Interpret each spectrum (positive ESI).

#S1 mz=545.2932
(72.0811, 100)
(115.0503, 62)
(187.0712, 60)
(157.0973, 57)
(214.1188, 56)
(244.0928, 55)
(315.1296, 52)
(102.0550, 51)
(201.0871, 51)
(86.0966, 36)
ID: C23H41N6O9+; most likely C23H40N6O9 as [M+H]+. No structure assigned. Confidence 0.85. tR 127 s.
Fragment ions: 315.1296 C12H19N4O6+ | 244.0928 C9H14N3O5+ | 214.1188 C9H16N3O3+ | 201.0871 C8H13N2O4+ | 187.0712 C7H11N2O4+ | 157.0973 C7H13N2O2+ | 115.0503 C4H7N2O2+ | 102.0550 C4H8NO2+ | 86.0966 C5H12N+ | 72.0811 C4H10N+

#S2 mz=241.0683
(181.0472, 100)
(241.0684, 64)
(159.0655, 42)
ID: Tentatively triacetin, CC(=O)OCC(COC(C)=O)OC(C)=O (C9H14O6, [M+Na]+). Confidence 0.69. tR 123 s.
Possible structures for C9H14O6 [M+Na]+ (probability): triacetin, CC(=O)OCC(COC(C)=O)OC(C)=O (0.69) | not listed (0.31)
Fragment ions: 241.0684 precursor | 181.0472 C7H10NaO4+ (C2H4O2 lost) | 159.0655 C7H11O4+ (C2H3NaO2 lost)

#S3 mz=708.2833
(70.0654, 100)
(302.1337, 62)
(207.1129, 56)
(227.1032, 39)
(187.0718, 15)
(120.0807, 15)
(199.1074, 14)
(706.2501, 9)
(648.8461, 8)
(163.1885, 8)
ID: Ion formula probably C30H42N7O13+. Another ion of the same compound would help confirm this. Confidence 0.52. tR 126 s.
Fragment ions: 207.1129 C11H15N2O2+ | 199.1074 C9H15N2O3+ | 187.0718 C7H11N2O4+ | 120.0807 C8H10N+ | 70.0654 C4H8N+

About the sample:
Source: Mus musculus
MS platform: Q Exactive
Preparation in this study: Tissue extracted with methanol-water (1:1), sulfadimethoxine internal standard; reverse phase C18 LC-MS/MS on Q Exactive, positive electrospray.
Run details: extract: methanol-water (1:1); method: reverse phase C18, positive ESI, Q Exactive; material: ileum
Project: ABX 3D Mouse Plates 1-16
Repository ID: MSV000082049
